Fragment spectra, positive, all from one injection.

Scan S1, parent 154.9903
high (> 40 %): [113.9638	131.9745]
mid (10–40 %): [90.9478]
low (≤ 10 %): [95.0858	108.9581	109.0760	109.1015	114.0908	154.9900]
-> Reads as iron adduct ion (FeC4H7N2O+). Retention time: 412 s.

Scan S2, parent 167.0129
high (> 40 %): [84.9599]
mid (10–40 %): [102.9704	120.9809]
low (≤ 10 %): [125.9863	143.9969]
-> Reads as inorganic or metal-containing ion. Retention time: 414 s.

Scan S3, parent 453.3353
high (> 40 %): [453.3371 [precursor]]
mid (10–40 %): [89.0598	189.1640 [C14H21+]	407.3315 [C29H43O+ (CH2O2 lost)]]
low (≤ 10 %): [95.0855 [C7H11+]	107.0857 [C8H11+]	109.1013 [C8H13+]	119.0855 [C9H11+]	121.1012 [C9H13+]	133.0859	133.1019 [C10H13+]	201.1641 [C15H21+]	203.1799 [C15H23+]	217.1565]
-> Ion formula probably C30H45O3+. Class: Prenol lipids. Retention time: 416 s.

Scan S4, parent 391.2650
high (> 40 %): [133.0648 [C9H9O+]	149.0234]
mid (10–40 %): [93.0699 [C7H9+]	95.0494 [C6H7O+]	95.0856 [C7H11+]	105.0700 [C8H9+]	119.0857 [C9H11+]	133.1012 [C10H13+]	145.1013 [C11H13+]	147.1171 [C11H15+]	157.1011 [C12H13+]	159.1170 [C12H15+]	161.0959 [C11H13O+]	203.1433 [C14H19O+ (C13H16O lost)]]
-> Ion formula probably C27H35O2+. Retention time: 418 s.
Chance of each structure for C27H34O2 [M+H]+: CC(C=CC=O)=CC=CC=C(C)C=CC=C(C)C=CC1=C(C)C(=O)CCC1(C)C (in silico) (0.21); other (0.79)

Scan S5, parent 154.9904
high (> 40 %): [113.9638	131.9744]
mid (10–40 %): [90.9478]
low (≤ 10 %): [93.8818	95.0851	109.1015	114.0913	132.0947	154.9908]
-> Reads as iron adduct ion (FeC4H7N2O+). Retention time: 418 s.

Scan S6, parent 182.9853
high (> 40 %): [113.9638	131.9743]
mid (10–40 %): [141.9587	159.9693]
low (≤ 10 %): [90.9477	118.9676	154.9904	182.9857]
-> Reads as inorganic or metal-containing ion. Retention time: 419 s.

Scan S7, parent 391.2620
high (> 40 %): [133.0649 [C9H9O+]	149.0235]
mid (10–40 %): [93.0699 [C7H9+]	95.0493 [C6H7O+]	95.0855 [C7H11+]	105.0701 [C8H9+]	119.0857 [C9H11+]	137.0960 [C9H13O+]	145.1012 [C11H13+]	147.1170 [C11H15+]	157.1014 [C12H13+]	159.1172 [C12H15+]	161.0960 [C11H13O+]	203.1434 [C14H19O+ (C13H16O lost)]]
-> Ion formula probably C27H35O2+. Retention time: 419 s.
Chance of each structure for C27H34O2 [M+H]+: CC(C=CC=O)=CC=CC=C(C)C=CC=C(C)C=CC1=C(C)C(=O)CCC1(C)C (in silico) (0.21); other (0.79)

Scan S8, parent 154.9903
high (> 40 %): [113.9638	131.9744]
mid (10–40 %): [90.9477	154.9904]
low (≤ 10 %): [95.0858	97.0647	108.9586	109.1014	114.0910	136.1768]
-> Reads as iron adduct ion (FeC4H7N2O+). Retention time: 423 s.

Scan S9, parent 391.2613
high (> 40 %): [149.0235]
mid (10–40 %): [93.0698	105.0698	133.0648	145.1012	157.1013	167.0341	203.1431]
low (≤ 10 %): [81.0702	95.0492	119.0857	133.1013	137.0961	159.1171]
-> Ion formula probably C27H35O2+. Some main peaks are unassigned, so the spectrum may be mixed. Retention time: 424 s.

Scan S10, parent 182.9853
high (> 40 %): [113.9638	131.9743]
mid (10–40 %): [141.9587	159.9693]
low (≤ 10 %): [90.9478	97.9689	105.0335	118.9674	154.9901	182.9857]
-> Reads as inorganic or metal-containing ion. Retention time: 424 s.

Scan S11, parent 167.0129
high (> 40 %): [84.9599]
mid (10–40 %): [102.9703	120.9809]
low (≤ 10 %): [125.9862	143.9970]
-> Reads as inorganic or metal-containing ion. Retention time: 425 s.

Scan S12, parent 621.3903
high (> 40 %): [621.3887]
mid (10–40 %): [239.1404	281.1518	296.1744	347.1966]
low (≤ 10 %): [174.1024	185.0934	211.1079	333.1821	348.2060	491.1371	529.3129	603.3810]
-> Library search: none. No confident formula. Mass differences fit H2O to 603.3810. Small ions: 174.1024 C10H12N3+. Retention time: 430 s.

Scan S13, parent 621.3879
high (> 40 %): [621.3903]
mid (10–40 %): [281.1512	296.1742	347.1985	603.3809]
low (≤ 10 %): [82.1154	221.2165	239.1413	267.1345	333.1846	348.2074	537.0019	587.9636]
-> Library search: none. Formula candidates: C35H54N2NaO6+ (score 0.36, explains 66%). Retention time: 431 s.

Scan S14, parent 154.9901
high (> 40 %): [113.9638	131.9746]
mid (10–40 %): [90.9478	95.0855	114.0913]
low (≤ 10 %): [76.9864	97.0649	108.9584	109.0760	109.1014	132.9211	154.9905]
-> Reads as iron adduct ion (FeC4H7N2O+). Retention time: 432 s.

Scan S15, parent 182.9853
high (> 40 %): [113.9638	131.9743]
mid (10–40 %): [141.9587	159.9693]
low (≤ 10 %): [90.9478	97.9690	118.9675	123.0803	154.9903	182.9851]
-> Reads as inorganic or metal-containing ion. Retention time: 432 s.

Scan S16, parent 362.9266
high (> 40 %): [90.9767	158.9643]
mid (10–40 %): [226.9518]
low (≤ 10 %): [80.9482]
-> Reads as inorganic or metal-containing ion. Retention time: 435 s.

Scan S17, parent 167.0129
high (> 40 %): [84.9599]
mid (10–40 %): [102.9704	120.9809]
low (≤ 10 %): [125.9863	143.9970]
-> Reads as inorganic or metal-containing ion. Retention time: 435 s.

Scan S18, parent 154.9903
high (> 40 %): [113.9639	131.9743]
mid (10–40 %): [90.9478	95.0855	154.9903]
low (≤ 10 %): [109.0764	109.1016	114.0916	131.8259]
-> Reads as iron adduct ion (FeC4H7N2O+). Retention time: 437 s.

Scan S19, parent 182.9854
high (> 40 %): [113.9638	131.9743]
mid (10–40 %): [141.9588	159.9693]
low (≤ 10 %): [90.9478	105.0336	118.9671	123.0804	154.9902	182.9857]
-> Reads as inorganic or metal-containing ion. Retention time: 441 s.

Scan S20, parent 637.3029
high (> 40 %): [337.0248 [C11H15O8P2+]	525.1823 [C25H35O8P2+ (C8H16 lost)]	581.2437 [C29H43O8P2+ (C4H8 lost)]]
mid (10–40 %): [83.0495 [C5H7O+]	147.1172 [C11H15+]	393.0869 [C15H23O8P2+]	469.1175 [C21H27O8P2+ (C12H24 lost)]	637.3063 [precursor]]
low (≤ 10 %): [108.0357	128.8312	387.7044]
-> [M+H]+ of C33H50O8P2; best candidate, uncertain: CC(C)(C)c1ccc(OP2(=O)OCC3(CO2)COP(=O)(Oc2ccc(C(C)(C)C)cc2C(C)(C)C)OC3)c(C(C)(C)C)c1. Class: Organic phosphoric acids and derivatives. Retention time: 442 s.
Chance of each structure for C33H50O8P2 [M+H]+: CC(C)(C)c1ccc(OP2(=O)OCC3(CO2)COP(=O)(Oc2ccc(C(C)(C)C)cc2C(C)(C)C)OC3)c(C(C)(C)C)c1 (0.65); other (0.35)

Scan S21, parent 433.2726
high (> 40 %): [119.0856 [C9H11+]	133.0650 [C9H9O+]]
mid (10–40 %): [93.0700 [C7H9+]	95.0859 [C7H11+]	105.0699 [C8H9+]	121.1013 [C9H13+]	133.1006 [C10H13+]	137.0964 [C9H13O+]	145.1011 [C11H13+]	147.0803 [C10H11O+]	157.1013 [C12H13+]	161.0966 [C11H13O+]	203.1424 [C14H19O+]	205.1584 [C14H21O+]]
-> C29H37O3+; most likely C29H36O3 as [M+H]+. No structure assigned. Retention time: 442 s.

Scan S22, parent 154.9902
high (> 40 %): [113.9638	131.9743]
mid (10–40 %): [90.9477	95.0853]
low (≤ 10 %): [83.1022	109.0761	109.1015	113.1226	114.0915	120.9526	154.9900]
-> Reads as iron adduct ion (FeC4H7N2O+). Retention time: 443 s.

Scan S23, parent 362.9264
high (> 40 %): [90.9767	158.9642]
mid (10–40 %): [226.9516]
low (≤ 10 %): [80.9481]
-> Reads as salt cluster ion (C5H5O10Na6+). Retention time: 444 s.

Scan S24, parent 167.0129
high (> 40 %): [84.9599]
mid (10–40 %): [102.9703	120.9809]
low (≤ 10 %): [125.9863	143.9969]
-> Reads as inorganic or metal-containing ion. Retention time: 446 s.

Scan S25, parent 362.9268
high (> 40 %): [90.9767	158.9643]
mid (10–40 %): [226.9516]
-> Reads as salt cluster ion (C5H5O10Na6+). Retention time: 451 s.

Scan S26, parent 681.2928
high (> 40 %): [649.2659 [C37H37N4O7+ (CH4O lost)]	681.2916 [precursor]]
mid (10–40 %): [503.2441	589.2477 [C37H35NO6+•]	607.2545 [C35H35N4O6+ (C3H6O2 lost)]	617.2379 [C36H33N4O6+ (C2H8O2 lost)]]
low (≤ 10 %): [148.1325 [C7H18NO2+]	344.2049 [C15H28N4O5+•]	408.8815	515.2465	531.2382	549.2477	559.2359	579.2596 [C34H35N4O5+ (C4H6O3 lost)]]
-> C38H41N4O8+; most likely C38H40N4O8 as [M+H]+. No structure assigned. Class: Tetrapyrroles and derivatives. Retention time: 456 s.

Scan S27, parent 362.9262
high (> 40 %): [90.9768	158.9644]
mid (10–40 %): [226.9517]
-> Reads as inorganic or metal-containing ion. Retention time: 456 s.

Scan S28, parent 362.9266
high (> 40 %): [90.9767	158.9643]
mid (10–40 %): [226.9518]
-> Reads as salt cluster ion (C5H5O10Na6+). Retention time: 462 s.

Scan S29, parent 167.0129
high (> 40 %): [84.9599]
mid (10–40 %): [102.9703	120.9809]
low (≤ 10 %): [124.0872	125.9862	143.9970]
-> Reads as inorganic or metal-containing ion. Retention time: 463 s.

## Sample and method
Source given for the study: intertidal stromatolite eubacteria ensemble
Acquired on: Q Exactive
Preparation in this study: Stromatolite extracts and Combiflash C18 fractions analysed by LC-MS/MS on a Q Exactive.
Setting: intertidal pool
Study: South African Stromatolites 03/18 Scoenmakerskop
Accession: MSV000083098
